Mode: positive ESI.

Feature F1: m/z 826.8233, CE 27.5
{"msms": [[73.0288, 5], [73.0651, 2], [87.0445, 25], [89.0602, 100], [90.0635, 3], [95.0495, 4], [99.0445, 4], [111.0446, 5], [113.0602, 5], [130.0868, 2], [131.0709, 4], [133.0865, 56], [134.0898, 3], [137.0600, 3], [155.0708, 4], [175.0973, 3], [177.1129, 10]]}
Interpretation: By mass alone: 89.0602 C4H9O2+, 87.0445 C4H7O2+, 73.0288 C3H5O2+. Often a marker: 89.0602 (polyethylene glycol unit); isomers are possible. No formula scored well. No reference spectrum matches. Retention time: 1.2 min.

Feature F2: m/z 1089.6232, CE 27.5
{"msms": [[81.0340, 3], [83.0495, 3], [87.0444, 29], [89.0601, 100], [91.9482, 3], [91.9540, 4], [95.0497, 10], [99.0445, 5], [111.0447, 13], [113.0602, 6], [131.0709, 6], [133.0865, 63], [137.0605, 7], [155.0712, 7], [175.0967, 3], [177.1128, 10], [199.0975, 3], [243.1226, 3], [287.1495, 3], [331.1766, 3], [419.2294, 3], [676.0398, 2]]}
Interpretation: By mass alone: 89.0601 C4H9O2+, 87.0444 C4H7O2+. Often a marker: 89.0601 (polyethylene glycol unit); isomers are possible. No formula scored well. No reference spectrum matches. Retention time: 1.2 min.

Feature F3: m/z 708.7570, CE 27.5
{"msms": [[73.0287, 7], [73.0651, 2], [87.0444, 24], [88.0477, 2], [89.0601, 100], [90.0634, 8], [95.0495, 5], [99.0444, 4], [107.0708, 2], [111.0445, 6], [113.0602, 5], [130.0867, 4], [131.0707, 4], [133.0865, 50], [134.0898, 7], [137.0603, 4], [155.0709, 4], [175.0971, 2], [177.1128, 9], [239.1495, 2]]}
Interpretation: By mass alone: 89.0601 C4H9O2+, 87.0444 C4H7O2+, 73.0287 C3H5O2+. Often a marker: 89.0601 (polyethylene glycol unit); isomers are possible. No formula scored well. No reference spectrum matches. The spectrum may be mixed. Retention time: 1.2 min.

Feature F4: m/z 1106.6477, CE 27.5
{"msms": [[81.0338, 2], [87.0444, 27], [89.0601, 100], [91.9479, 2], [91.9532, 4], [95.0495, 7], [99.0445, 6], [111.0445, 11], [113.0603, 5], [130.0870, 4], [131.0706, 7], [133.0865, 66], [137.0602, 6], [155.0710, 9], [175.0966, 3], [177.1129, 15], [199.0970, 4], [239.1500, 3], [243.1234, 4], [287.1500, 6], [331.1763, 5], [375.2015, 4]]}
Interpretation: By mass alone: 89.0601 C4H9O2+, 87.0444 C4H7O2+. Often a marker: 89.0601 (polyethylene glycol unit); isomers are possible. No formula scored well. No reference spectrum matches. Retention time: 1.2 min.

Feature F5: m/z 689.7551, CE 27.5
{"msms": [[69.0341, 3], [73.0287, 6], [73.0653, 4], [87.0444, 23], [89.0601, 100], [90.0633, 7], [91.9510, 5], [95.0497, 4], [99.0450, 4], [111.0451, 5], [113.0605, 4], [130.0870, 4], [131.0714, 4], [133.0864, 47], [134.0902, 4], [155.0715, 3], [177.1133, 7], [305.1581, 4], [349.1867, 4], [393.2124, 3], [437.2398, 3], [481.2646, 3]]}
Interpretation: By mass alone: 89.0601 C4H9O2+, 87.0444 C4H7O2+, 73.0287 C3H5O2+. Often a marker: 89.0601 (polyethylene glycol unit); isomers are possible. No formula scored well. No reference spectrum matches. The spectrum may be mixed. Retention time: 1.2 min.

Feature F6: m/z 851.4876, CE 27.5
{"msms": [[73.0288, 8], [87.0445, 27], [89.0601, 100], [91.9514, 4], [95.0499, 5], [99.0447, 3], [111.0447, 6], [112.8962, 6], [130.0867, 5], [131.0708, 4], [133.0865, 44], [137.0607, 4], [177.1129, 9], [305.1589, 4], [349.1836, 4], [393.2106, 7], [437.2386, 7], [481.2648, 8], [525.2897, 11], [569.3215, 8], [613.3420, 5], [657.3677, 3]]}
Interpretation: By mass alone: 89.0601 C4H9O2+, 87.0445 C4H7O2+, 73.0288 C3H5O2+. Often a marker: 89.0601 (polyethylene glycol unit); isomers are possible. No formula scored well. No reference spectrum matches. The spectrum may be mixed. Retention time: 1.3 min.

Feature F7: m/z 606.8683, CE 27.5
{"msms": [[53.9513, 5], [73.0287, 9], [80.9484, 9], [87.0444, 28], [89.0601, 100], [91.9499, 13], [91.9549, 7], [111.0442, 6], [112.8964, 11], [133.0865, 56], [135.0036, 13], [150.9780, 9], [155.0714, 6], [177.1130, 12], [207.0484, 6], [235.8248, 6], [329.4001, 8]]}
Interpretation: By mass alone: 155.0714 C8H11O3+, 89.0601 C4H9O2+, 87.0444 C4H7O2+, 73.0287 C3H5O2+. Often a marker: 89.0601 (polyethylene glycol unit); isomers are possible. No formula scored well. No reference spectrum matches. The spectrum may be mixed. Retention time: 1.3 min.

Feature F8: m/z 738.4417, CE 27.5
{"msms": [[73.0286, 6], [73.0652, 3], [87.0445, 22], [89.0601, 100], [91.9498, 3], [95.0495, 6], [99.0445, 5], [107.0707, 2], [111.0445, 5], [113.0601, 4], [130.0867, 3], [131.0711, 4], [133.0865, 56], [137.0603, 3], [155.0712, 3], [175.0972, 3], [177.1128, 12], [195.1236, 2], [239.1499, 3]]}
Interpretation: Likely multiply charged ion. This ion alone may not settle the call. (p = 0.90) The spectrum may be mixed. Retention time: 1.3 min.

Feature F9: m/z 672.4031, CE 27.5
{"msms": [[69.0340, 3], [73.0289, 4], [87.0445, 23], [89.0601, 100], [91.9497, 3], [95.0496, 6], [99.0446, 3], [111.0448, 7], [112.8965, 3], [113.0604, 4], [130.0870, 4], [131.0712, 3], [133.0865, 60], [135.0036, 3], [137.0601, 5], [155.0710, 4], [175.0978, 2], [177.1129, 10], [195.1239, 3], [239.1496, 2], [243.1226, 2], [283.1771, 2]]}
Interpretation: Likely multiply charged ion. This ion alone may not settle the call. (p = 0.90). Retention time: 1.3 min.

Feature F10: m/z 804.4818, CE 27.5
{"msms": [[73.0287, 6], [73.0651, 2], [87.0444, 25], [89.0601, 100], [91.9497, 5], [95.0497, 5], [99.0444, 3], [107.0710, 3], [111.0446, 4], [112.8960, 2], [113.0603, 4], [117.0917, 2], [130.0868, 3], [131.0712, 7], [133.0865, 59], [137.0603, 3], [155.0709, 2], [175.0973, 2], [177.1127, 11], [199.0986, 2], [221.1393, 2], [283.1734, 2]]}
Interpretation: By mass alone: 131.0712 C6H11O3+, 89.0601 C4H9O2+, 87.0444 C4H7O2+, 73.0287 C3H5O2+. Often a marker: 89.0601 (polyethylene glycol unit); isomers are possible. No formula scored well. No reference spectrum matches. The spectrum may be mixed. Retention time: 1.3 min.

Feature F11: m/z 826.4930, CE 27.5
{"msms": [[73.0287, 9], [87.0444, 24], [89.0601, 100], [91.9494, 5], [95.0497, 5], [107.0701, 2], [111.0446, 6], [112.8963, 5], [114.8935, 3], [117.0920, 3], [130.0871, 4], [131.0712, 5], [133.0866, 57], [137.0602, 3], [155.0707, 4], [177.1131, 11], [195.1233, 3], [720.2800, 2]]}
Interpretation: By mass alone: 89.0601 C4H9O2+, 87.0444 C4H7O2+, 73.0287 C3H5O2+. Often a marker: 89.0601 (polyethylene glycol unit); isomers are possible. No formula scored well. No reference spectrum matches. The spectrum may be mixed. Retention time: 1.3 min.

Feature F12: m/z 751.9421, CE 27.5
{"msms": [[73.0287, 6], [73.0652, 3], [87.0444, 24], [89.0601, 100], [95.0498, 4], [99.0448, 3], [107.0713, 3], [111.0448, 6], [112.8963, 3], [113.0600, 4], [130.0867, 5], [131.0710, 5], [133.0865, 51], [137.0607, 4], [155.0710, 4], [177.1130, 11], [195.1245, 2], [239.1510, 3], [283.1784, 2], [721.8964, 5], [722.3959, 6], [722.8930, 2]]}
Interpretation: Likely multiply charged ion. This ion alone may not settle the call. (p = 0.90) The spectrum may be mixed. Retention time: 1.3 min.

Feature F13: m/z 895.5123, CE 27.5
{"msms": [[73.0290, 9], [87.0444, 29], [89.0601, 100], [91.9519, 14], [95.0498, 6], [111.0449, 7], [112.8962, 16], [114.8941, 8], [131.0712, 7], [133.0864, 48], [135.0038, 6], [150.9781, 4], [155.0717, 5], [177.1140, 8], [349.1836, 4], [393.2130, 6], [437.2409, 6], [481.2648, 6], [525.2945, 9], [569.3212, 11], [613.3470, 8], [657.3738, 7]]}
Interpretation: By mass alone: 131.0712 C6H11O3+, 111.0449 C6H7O2+, 89.0601 C4H9O2+, 87.0444 C4H7O2+, 73.0290 C3H5O2+. Often a marker: 89.0601 (polyethylene glycol unit); isomers are possible. No formula scored well. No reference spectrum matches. Retention time: 1.3 min.

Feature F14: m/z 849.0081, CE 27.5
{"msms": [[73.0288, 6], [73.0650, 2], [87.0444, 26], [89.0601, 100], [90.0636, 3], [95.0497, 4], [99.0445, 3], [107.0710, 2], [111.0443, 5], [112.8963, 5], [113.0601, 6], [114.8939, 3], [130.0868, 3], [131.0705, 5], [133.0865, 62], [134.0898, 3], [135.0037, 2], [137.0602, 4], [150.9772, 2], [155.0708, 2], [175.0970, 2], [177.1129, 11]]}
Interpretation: By mass alone: 89.0601 C4H9O2+, 87.0444 C4H7O2+, 73.0288 C3H5O2+. Often a marker: 89.0601 (polyethylene glycol unit); isomers are possible. No formula scored well. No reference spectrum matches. The spectrum may be mixed. Retention time: 1.3 min.

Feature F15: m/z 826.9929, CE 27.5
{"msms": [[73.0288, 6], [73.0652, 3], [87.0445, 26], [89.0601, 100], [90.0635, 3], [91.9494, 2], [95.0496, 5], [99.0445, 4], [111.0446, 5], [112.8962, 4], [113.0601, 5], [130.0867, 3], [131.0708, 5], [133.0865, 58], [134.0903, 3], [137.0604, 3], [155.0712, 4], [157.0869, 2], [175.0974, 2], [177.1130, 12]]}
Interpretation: Likely multiply charged ion. This ion alone may not settle the call. (p = 0.90) The spectrum may be mixed. Retention time: 1.3 min.

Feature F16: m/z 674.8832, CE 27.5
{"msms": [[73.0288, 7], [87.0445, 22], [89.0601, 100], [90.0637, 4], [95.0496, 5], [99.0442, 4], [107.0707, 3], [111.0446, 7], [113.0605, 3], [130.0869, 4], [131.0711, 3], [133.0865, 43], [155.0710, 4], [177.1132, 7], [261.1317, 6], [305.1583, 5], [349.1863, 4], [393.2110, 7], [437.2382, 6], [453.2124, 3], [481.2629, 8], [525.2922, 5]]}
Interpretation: By mass alone: 89.0601 C4H9O2+, 87.0445 C4H7O2+, 73.0288 C3H5O2+. Often a marker: 89.0601 (polyethylene glycol unit); isomers are possible. No formula scored well. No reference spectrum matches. Retention time: 1.3 min.

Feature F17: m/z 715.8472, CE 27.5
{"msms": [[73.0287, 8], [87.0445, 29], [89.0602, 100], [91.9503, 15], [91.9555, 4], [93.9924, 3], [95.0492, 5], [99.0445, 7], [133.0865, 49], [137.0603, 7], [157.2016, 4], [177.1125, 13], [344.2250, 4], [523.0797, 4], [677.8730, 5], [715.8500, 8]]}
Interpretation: By mass alone: 89.0602 C4H9O2+, 87.0445 C4H7O2+, 73.0287 C3H5O2+. Often a marker: 89.0602 (polyethylene glycol unit); isomers are possible. No formula scored well. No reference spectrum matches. The spectrum may be mixed. Retention time: 1.3 min.

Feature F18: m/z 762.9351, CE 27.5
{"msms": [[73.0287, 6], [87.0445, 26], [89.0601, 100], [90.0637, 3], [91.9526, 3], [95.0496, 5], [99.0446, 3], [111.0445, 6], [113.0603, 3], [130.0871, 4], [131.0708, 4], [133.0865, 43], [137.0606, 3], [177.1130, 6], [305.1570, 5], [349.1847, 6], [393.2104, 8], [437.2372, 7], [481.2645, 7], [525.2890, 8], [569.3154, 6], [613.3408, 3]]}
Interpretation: Likely multiply charged ion. This ion alone may not settle the call. (p = 0.90). Retention time: 1.4 min.

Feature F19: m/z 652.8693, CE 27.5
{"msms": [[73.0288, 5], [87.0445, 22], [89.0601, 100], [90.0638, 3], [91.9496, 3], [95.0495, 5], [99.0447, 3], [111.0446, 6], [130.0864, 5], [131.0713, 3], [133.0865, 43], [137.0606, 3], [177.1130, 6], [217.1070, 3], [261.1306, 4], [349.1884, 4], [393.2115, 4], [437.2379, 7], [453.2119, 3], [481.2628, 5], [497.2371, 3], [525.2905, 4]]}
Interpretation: By mass alone: 89.0601 C4H9O2+, 87.0445 C4H7O2+. Often a marker: 89.0601 (polyethylene glycol unit); isomers are possible. No formula scored well. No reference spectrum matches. The spectrum may be mixed. Retention time: 1.4 min.

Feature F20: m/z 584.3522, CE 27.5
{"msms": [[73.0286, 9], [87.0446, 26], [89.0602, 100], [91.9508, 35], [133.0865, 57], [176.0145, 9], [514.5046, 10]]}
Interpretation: By mass alone: 89.0602 C4H9O2+, 87.0446 C4H7O2+, 73.0286 C3H5O2+. Often a marker: 89.0602 (polyethylene glycol unit); isomers are possible. No formula scored well. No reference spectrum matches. Retention time: 1.4 min.

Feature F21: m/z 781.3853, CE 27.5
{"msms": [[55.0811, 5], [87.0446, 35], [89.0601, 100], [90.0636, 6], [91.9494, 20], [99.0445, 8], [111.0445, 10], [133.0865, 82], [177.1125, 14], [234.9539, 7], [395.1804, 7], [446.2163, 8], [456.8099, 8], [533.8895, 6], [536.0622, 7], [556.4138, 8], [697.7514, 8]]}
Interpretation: By mass alone: 89.0601 C4H9O2+, 87.0446 C4H7O2+. Often a marker: 89.0601 (polyethylene glycol unit); isomers are possible. No formula scored well. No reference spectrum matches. Retention time: 1.4 min.

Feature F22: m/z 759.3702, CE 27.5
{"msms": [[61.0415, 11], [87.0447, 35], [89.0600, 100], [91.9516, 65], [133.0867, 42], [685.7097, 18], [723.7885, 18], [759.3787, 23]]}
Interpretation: By mass alone: 89.0600 C4H9O2+, 87.0447 C4H7O2+. Often a marker: 89.0600 (polyethylene glycol unit); isomers are possible. No formula scored well. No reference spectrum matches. Retention time: 1.4 min.

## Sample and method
Acquired on: Thermo Q Exactive Orbitrap
Sample: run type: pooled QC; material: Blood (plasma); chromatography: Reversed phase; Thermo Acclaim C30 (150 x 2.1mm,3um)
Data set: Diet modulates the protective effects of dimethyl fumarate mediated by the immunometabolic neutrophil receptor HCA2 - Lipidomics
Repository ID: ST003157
